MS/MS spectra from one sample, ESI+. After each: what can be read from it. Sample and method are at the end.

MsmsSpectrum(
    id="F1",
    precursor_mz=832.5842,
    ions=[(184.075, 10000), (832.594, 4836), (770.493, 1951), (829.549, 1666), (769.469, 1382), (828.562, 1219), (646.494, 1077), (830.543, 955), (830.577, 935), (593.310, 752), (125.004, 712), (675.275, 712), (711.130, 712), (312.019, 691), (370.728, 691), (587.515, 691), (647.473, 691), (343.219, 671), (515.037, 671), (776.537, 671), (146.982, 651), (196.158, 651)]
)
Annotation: Ion C48H83NO8P+, likely [M+H]+ of C48H82NO8P; structure open. Retention 321 s.
Peak assignments: 832.594 C48H83NO8P+ precursor; 646.494 C39H69NO4P+

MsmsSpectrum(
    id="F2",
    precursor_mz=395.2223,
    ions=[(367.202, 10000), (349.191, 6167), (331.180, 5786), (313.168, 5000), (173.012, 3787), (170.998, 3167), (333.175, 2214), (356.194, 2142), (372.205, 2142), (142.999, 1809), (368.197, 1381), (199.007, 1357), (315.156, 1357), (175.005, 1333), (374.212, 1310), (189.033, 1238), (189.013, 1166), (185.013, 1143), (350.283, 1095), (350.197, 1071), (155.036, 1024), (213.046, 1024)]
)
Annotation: Candidate ion formulas, none certain: C17H35N2O6S+, score 0.11. Retention 324 s.

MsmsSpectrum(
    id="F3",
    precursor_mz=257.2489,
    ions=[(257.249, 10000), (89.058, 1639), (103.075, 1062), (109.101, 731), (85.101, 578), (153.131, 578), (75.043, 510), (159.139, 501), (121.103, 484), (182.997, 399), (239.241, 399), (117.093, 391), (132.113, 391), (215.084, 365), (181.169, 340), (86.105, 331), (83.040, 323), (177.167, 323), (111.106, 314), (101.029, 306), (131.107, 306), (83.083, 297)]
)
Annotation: Tentative composition C16H33O2+. Retention 324 s.

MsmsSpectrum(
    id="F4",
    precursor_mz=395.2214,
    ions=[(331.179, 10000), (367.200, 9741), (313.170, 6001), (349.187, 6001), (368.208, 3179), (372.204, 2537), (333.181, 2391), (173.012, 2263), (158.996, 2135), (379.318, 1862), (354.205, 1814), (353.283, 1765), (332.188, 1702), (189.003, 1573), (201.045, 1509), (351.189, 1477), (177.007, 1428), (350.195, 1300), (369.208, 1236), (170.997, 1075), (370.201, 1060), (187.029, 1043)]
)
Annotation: Reads as iron adduct ion (FeC17H38N3O2Na+). Retention 325 s.

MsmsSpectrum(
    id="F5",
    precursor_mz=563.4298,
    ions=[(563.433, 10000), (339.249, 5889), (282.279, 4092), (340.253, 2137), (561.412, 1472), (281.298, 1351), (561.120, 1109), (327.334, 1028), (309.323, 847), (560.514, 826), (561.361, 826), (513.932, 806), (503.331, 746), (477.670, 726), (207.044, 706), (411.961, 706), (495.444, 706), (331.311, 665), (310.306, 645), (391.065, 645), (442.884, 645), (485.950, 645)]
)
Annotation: Tentative composition C32H60NaO6+. A better scan would help confirm this. Retention 327 s.

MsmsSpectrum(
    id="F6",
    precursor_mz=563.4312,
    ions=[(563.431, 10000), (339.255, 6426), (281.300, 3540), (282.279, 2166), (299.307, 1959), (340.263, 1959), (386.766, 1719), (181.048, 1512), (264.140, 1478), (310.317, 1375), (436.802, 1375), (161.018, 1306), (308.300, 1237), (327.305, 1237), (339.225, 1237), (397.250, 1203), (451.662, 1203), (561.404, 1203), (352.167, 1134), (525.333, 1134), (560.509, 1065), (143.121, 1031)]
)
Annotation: Tentative composition C32H60NaO6+. A better scan would help confirm this. Some main peaks are unassigned, so the spectrum may be mixed. Retention 328 s.

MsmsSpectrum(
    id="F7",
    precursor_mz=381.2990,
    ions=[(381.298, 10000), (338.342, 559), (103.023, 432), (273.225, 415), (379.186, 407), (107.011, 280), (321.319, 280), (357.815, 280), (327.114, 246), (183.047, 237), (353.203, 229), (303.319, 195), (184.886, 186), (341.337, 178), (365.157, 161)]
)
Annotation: Composition C21H42NaO4+; not identified further. Another ion of the same compound would help confirm this. Retention 331 s.

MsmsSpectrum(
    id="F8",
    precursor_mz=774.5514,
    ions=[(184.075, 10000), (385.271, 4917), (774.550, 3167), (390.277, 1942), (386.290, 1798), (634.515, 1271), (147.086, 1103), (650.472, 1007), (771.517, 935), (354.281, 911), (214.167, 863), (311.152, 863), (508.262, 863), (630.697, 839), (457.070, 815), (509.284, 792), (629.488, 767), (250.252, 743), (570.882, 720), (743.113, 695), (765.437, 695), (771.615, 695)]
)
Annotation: Tentative composition C45H77NO7P+. A better scan would help confirm this. Retention 334 s.
Peak assignments: 774.550 C45H77NO7P+ precursor; 354.281 C24H36NO+; 250.252 C17H32N+

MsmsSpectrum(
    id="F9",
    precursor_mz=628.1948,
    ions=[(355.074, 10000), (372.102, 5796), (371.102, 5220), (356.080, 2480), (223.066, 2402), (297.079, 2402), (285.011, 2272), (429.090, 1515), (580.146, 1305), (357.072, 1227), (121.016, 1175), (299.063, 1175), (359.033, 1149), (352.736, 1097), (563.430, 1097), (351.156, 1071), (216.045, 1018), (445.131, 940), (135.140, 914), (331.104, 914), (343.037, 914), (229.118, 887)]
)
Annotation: Tentative composition C27H34NO16+. A better scan would help confirm this. Retention 342 s.
Peak assignments: 429.090 C14H21O15+; 355.074 C8H19O15+; 351.156 C22H23O4+; 331.104 C14H19O9+; 299.063 C9H15O11+

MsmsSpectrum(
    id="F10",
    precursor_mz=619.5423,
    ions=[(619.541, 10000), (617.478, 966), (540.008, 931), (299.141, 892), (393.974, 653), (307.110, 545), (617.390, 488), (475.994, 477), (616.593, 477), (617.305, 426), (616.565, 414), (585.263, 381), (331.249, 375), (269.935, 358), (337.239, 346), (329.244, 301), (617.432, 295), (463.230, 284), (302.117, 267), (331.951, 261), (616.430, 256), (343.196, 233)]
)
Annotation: Reads as inorganic or metal-containing ion. A better scan would help confirm this. Retention 345 s.

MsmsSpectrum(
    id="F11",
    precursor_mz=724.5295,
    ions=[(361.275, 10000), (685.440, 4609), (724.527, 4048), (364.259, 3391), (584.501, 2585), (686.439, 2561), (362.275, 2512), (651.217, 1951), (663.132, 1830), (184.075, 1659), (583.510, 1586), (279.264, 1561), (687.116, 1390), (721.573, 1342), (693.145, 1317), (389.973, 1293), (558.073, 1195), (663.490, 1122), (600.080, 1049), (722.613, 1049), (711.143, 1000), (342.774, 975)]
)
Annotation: Tentative composition C41H75NO7P+. Retention 348 s.

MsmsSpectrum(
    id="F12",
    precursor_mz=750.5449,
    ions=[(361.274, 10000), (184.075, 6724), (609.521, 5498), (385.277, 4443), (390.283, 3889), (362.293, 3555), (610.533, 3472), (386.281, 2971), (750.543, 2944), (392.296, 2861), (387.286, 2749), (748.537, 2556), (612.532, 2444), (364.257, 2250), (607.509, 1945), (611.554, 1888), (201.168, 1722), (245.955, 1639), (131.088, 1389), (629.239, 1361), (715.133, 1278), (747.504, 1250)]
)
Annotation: Tentative composition C43H77NO7P+. Class: Glycerophospholipids. Retention 349 s.
Peak assignments: 610.533 C37H73NO3P+; 364.257 C18H39NO4P+; 361.274 C23H37O3+

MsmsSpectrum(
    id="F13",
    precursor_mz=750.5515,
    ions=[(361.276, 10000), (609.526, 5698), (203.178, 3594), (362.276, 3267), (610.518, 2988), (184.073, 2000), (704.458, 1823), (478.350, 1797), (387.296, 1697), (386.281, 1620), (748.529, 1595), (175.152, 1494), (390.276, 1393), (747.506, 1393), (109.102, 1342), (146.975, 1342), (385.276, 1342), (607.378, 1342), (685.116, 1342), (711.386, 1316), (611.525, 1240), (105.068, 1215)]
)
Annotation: Tentative composition C43H77NO7P+. A better scan would help confirm this. Retention 350 s.
Peak assignments: 609.526 C41H69O3+; 607.378 C34H56O7P+; 361.276 C23H37O3+; 203.178 C15H23+; 184.073 C5H15NO4P+; 109.102 C8H13+

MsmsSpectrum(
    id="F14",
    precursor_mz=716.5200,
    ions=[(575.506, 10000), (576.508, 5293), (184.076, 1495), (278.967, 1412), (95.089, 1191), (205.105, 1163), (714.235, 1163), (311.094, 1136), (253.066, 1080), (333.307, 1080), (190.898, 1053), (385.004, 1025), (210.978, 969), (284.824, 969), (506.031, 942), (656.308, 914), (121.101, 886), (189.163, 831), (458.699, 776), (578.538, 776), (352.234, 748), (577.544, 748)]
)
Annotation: Tentative composition C39H75NO8P+. Retention 350 s.
Peak assignments: 576.508 C33H71NO4P+; 575.506 C37H67O4+; 205.105 C9H17O5+; 189.163 C14H21+; 184.076 C12H10NO+; 121.101 C9H13+

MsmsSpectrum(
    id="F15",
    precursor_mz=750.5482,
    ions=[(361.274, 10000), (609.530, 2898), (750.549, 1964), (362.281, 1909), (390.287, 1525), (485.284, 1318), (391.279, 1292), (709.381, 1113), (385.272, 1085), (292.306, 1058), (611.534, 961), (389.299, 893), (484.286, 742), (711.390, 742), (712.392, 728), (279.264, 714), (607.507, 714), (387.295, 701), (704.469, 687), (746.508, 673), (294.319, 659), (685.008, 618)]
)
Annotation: Ion C43H77NO7P+, likely [M+H]+ of C43H76NO7P; structure open. Retention 351 s.
Peak assignments: 750.549 C43H77NO7P+ precursor; 609.530 C41H69O3+; 484.286 C25H43NO6P+; 361.274 C23H37O3+; 294.319 C20H40N+

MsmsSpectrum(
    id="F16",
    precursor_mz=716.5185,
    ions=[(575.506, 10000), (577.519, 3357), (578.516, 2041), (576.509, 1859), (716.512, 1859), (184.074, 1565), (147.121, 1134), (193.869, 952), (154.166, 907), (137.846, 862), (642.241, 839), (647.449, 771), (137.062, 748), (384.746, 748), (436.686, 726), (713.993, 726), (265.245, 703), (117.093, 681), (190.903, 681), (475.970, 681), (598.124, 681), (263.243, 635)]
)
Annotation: Tentative composition C39H75NO8P+. Retention 351 s.
Peak assignments: 578.516 C36H68NO4+; 577.519 C37H69O4+; 575.506 C37H67O4+

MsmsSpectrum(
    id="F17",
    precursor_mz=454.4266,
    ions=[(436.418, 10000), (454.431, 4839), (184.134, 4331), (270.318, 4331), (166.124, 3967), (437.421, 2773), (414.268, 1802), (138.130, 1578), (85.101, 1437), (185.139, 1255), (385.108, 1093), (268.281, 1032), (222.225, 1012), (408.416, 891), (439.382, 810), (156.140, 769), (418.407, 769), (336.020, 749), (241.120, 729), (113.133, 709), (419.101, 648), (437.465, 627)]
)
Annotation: Tentatively 10-(octadecylamino)-10-oxodecanoic acid, CCCCCCCCCCCCCCCCCCNC(=O)CCCCCCCCC(=O)O or a related isomer (C28H55NO3, [M+H]+). Retention 351 s.
Peak assignments: 436.418 C28H54NO2+; 418.407 C28H52NO+; 408.416 C27H54NO+; 270.318 C18H40N+; 184.134 C10H18NO2+; 166.124 C10H16NO+; 113.133 C8H17+; 85.101 C6H13+
Structure candidates for C28H55NO3 [M+H]+, most likely first: 10-(octadecylamino)-10-oxodecanoic acid, CCCCCCCCCCCCCCCCCCNC(=O)CCCCCCCCC(=O)O, p=62%; other, p=38%

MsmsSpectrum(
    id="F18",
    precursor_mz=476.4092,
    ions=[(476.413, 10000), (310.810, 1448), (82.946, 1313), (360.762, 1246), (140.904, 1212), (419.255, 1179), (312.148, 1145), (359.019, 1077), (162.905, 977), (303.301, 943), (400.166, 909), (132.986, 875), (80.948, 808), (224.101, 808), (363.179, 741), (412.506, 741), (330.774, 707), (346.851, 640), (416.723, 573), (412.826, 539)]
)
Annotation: Tentative composition C28H55NNaO3+. Another ion of the same compound would help confirm this. Retention 351 s.

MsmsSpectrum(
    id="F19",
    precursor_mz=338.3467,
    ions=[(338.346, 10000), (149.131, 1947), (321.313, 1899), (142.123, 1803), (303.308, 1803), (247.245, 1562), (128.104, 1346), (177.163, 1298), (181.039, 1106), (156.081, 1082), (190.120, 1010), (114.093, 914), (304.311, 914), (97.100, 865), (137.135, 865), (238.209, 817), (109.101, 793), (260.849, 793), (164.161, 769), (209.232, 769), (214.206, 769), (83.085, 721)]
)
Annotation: Neutral losses: H2O + NH3 to 303.308. Small ions: 114.093 C6H12NO+, 97.100 C7H13+, 83.085 C6H11+. Retention 353 s.

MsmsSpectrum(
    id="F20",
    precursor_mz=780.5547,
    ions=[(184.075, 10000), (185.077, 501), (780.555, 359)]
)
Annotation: Ion C44H79NO8P+, likely [M+H]+ of C44H78NO8P; structure open. A better scan would help confirm this. Retention 354 s.

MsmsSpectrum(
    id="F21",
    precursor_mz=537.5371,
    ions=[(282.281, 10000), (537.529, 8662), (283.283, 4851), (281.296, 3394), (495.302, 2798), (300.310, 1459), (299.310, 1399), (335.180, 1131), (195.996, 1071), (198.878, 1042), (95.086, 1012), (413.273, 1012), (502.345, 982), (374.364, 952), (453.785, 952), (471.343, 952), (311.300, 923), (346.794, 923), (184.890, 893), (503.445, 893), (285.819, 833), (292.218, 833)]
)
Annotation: Tentatively N-[2-(hexadecanoylamino)ethyl]hexadecanamide, CCCCCCCCCCCCCCCC(=O)NCCNC(=O)CCCCCCCCCCCCCCC or a related isomer (C34H68N2O2, [M+H]+). A better scan would help confirm this. Retention 354 s.
Peak assignments: 537.529 C34H69N2O2+ precursor; 282.281 C18H36NO+; 281.296 C18H37N2+; 95.086 C7H11+
Structure candidates for C34H68N2O2 [M+H]+, most likely first: N-[2-(hexadecanoylamino)ethyl]hexadecanamide, CCCCCCCCCCCCCCCC(=O)NCCNC(=O)CCCCCCCCCCCCCCC, p=62%; other, p=38%

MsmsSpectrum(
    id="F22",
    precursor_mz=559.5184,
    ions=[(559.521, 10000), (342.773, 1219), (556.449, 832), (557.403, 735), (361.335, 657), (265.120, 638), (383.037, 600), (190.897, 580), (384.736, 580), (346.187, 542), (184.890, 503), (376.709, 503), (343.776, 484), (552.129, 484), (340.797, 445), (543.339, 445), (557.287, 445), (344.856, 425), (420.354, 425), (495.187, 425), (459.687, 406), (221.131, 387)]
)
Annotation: Tentative composition C34H68N2NaO2+. Another ion of the same compound would help confirm this. Retention 355 s.

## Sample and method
Sample origin: Homo sapiens
MS platform: maXis
Preparation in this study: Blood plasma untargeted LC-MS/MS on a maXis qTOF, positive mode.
Method: LC-MS/MS positive mode maXis
Treatment: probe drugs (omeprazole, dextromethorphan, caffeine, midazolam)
Time: 360 min after dosing
Material: blood plasma
Clinical group: before antibiotics
Study: INN - Drug Metabolism Blood
